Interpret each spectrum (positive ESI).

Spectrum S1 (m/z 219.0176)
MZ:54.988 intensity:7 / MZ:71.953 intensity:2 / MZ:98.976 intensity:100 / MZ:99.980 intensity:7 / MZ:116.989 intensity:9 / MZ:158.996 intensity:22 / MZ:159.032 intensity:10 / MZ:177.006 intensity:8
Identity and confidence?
Likely metal adduct ion. tR 54 s.

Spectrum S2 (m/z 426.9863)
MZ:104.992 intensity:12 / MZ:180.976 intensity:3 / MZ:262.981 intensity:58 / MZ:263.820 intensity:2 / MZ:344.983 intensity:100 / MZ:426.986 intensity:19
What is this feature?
Likely inorganic or metal-containing ion. tR 25 s.

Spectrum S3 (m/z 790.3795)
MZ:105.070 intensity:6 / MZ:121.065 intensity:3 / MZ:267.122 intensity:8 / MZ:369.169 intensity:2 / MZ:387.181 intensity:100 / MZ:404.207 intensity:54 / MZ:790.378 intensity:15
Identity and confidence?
Likely formula C22H26O6 ([2M+NH4]+, ion C44H56NO12+). Another ion of the same compound would help confirm this. tR 31 s.
Fragment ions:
  105.070 = C8H9+
  267.122 = C14H19O5+
  387.181 = C22H27O6+
  404.207 = C22H30NO6+
  790.378 = C44H56NO12+ precursor

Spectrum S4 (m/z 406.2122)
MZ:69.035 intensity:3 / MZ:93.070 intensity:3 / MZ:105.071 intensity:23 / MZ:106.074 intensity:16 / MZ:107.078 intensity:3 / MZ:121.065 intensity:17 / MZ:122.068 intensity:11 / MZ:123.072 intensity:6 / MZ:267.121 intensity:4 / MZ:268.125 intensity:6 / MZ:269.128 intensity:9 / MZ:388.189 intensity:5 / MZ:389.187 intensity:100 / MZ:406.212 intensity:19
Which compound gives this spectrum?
Mass differences fit NH3 to 389.187. Fragments with one fitting formula: 105.071 C8H9+. tR 32 s.

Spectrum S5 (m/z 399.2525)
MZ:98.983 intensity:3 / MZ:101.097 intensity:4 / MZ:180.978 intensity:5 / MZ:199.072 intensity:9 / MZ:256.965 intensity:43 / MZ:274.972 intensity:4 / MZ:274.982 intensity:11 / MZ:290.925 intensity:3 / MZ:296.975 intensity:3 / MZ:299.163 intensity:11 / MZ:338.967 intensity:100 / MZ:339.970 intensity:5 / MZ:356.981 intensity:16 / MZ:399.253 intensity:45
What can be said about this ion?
Ion formula probably C18H40O7P+. Much of the strong signal is not assigned to this ion. tR 61 s.

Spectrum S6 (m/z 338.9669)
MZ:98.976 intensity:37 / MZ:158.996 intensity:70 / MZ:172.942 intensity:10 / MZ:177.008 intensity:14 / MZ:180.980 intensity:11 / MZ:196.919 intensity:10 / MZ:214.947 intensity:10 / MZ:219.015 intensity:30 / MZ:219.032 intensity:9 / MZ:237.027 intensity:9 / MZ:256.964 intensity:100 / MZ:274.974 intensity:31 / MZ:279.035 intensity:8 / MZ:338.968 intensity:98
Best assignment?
Likely inorganic or metal-containing ion. tR 53 s.

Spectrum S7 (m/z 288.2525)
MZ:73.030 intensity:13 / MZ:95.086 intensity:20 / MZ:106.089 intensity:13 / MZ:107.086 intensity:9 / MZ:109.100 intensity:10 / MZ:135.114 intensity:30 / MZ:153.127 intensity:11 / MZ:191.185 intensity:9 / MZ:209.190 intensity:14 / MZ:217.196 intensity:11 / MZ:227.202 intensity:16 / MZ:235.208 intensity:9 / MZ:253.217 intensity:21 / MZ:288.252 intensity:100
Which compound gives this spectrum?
Mass differences fit H2O + NH3 to 253.217. tR 55 s.

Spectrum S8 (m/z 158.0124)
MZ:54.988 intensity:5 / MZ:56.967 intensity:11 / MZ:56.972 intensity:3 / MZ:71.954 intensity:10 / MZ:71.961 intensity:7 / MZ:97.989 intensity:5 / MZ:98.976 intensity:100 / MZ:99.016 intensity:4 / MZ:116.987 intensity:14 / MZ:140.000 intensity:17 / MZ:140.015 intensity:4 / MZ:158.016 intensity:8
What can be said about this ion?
Likely inorganic or metal-containing ion. tR 59 s.

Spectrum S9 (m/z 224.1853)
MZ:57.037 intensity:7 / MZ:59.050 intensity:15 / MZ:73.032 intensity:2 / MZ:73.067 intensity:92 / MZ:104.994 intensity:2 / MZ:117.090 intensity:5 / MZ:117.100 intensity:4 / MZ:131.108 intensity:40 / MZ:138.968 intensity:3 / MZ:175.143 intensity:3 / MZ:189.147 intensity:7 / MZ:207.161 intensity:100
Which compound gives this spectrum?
Ion formula probably C10H26NO4+. The call may need more than this one scan. tR 29 s.

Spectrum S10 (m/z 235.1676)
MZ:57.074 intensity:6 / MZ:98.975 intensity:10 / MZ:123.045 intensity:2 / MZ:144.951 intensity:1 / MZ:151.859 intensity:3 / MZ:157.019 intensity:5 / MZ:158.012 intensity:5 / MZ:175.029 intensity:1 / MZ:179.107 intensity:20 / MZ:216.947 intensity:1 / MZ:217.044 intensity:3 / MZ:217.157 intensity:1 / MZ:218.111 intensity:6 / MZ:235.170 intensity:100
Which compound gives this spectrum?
Likely formula C15H22O2 ([M+H]+, ion C15H23O2+). tR 6 s.

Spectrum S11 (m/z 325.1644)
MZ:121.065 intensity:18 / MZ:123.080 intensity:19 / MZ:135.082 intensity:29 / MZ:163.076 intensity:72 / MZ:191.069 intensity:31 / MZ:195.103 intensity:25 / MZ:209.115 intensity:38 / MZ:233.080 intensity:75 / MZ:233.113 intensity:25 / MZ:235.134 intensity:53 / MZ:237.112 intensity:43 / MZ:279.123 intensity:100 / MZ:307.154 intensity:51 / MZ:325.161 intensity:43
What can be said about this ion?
Mass differences fit H2O to 307.154, C2H6O to 279.123. Fragments with one fitting formula: 121.065 C8H9O+. tR 29 s.

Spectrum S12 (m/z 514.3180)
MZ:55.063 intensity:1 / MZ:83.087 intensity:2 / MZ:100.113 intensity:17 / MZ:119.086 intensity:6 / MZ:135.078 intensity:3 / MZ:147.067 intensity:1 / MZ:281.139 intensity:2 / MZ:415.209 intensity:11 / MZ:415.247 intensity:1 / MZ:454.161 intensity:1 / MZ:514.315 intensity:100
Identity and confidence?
Fragments with one fitting formula: 119.086 C9H11+, 100.113 C6H14N+. tR 40 s.

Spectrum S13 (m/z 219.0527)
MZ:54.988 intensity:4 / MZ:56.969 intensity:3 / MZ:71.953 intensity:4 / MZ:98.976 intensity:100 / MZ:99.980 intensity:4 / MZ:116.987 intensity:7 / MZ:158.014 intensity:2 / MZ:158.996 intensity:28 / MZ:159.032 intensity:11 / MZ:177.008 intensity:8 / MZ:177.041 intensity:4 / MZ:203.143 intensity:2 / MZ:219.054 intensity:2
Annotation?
Likely metal adduct ion. tR 15 s.

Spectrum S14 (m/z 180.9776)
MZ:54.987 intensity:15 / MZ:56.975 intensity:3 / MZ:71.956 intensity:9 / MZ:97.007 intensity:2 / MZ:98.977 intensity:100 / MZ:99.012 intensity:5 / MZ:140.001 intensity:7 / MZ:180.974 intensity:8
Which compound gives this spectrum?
Likely inorganic or metal-containing ion. tR 60 s.

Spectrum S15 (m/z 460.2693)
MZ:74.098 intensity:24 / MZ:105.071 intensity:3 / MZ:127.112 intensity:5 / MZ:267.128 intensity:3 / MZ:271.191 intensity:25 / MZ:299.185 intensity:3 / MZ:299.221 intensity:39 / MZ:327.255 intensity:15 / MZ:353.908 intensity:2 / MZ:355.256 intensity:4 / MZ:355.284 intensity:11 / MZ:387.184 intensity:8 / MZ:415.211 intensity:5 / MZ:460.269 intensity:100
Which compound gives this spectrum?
Mass differences fit C2H7N to 415.211. Fragments with one fitting formula: 127.112 C8H15O+. tR 33 s.

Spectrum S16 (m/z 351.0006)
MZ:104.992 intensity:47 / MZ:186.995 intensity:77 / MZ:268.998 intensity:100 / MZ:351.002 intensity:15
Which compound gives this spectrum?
Probably not a sample metabolite as such: salt cluster ion, C8H12O8Na5+. tR 24 s.

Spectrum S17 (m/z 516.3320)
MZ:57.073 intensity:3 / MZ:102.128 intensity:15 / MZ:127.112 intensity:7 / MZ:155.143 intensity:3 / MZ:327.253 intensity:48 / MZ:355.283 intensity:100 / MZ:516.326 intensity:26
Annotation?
Tentative formulas, best first: C30H46NO6+ (score 0.78, explains 87%). If C30H46NO6+: fragment formulas: 355.283 C21H39O4+, 327.253 C19H35O4+, 127.112 C8H15O+, 102.128 C6H16N+. tR 40 s.

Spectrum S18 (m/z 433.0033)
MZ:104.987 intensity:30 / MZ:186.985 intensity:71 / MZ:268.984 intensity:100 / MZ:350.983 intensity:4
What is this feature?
Likely inorganic or metal-containing ion. tR 23 s.

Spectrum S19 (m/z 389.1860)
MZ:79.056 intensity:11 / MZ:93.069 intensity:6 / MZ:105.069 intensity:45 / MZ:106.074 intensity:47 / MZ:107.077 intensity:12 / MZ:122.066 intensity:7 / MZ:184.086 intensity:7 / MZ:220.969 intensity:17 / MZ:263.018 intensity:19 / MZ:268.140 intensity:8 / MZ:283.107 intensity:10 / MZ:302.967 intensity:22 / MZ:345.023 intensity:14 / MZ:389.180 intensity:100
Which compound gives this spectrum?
Fragments with one fitting formula: 105.069 C8H9+. tR 30 s.

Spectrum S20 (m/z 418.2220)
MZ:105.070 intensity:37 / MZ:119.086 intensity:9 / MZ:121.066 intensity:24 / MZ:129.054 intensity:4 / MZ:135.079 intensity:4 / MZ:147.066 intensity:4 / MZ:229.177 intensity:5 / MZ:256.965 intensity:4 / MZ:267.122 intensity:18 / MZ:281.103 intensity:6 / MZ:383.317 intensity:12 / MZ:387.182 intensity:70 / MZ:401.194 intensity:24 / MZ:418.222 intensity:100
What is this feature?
Mass differences fit CH5N to 387.182. Fragments with one fitting formula: 119.086 C9H11+, 105.070 C8H9+. tR 32 s.

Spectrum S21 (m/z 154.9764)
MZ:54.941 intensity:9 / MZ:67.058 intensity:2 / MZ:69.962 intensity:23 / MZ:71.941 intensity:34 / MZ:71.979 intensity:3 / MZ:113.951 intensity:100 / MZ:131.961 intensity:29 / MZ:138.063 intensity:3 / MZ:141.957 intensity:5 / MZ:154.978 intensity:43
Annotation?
Likely inorganic or metal-containing ion. tR 11 s.

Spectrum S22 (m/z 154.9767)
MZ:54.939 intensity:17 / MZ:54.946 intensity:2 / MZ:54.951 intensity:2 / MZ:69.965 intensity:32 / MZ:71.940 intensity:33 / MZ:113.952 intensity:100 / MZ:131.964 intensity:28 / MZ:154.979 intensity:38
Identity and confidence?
Likely inorganic or metal-containing ion. tR 54 s.

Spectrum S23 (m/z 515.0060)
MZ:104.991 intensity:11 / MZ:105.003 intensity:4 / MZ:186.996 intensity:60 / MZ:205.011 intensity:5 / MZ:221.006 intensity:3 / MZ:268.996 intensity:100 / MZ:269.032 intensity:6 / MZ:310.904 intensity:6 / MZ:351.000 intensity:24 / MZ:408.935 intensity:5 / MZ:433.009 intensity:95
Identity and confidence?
Probably not a sample metabolite as such: salt cluster ion, C12H18O12Na7+. tR 25 s.

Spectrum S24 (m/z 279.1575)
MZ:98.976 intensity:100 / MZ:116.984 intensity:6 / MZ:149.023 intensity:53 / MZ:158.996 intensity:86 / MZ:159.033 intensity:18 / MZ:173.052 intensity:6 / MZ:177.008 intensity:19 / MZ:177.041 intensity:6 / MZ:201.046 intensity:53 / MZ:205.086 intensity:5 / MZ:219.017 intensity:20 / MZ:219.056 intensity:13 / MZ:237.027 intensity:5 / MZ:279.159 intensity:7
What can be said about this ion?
Probably not a sample metabolite as such: calcium adduct ion, CaC10H27N2O4+. tR 58 s.

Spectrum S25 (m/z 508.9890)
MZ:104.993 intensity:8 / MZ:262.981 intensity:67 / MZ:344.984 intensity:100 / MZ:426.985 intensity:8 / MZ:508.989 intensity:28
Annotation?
Likely inorganic or metal-containing ion. tR 25 s.

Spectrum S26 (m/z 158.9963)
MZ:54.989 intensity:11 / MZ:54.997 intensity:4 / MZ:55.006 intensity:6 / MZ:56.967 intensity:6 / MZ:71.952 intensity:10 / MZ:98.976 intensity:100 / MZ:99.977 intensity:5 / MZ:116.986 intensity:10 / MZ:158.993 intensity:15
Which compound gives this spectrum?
Likely inorganic or metal-containing ion. tR 57 s.

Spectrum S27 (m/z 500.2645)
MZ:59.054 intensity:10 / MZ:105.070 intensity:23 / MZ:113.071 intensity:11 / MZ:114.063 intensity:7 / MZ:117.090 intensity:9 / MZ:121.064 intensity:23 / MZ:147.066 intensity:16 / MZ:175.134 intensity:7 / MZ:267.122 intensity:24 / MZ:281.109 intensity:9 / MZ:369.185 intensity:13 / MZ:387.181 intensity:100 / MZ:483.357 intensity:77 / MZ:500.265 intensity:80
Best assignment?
Fragments with one fitting formula: 113.071 C5H9N2O+, 105.070 C8H9+. tR 31 s.

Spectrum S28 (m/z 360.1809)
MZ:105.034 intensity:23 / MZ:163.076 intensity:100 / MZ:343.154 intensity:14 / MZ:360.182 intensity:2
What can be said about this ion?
[M+NH4]+ of C20H22O5; a weak lead is Di(propylene glycol) dibenzoate, CC(COCC(C)OC(=O)c1ccccc1)OC(=O)c1ccccc1 or something close to it. tR 60 s.
Fragment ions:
  105.034 = C7H5O+
  163.076 = C10H11O2+
  343.154 = C20H23O5+ loss of NH3
  360.182 = C20H26NO5+ precursor
Chance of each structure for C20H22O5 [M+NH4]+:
  Di(propylene glycol) dibenzoate, CC(COCC(C)OC(=O)c1ccccc1)OC(=O)c1ccccc1 (0.40)
  3-(3-benzoyloxypropoxy)propyl benzoate, O=C(OCCCOCCCOC(=O)c1ccccc1)c1ccccc1 (0.08)
  2-(2-benzoyloxypropoxy)propyl benzoate, CC(COC(=O)c1ccccc1)OCC(C)OC(=O)c1ccccc1 (0.04)
  2-(1-benzoyloxypropan-2-yloxy)propyl benzoate, CC(COC(=O)c1ccccc1)OC(C)COC(=O)c1ccccc1 (0.03)
  other (0.45)

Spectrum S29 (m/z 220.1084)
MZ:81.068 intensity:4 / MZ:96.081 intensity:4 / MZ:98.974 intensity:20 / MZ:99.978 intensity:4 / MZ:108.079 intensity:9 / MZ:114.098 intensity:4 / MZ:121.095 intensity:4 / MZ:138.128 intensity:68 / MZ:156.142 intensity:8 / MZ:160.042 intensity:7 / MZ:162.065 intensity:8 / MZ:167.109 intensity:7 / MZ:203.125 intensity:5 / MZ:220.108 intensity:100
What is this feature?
Fragments with one fitting formula: 138.128 C9H16N+, 96.081 C6H10N+. tR 27 s.

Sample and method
This injection: run type: standard; method: positive mode; material: lipid standards
Dataset: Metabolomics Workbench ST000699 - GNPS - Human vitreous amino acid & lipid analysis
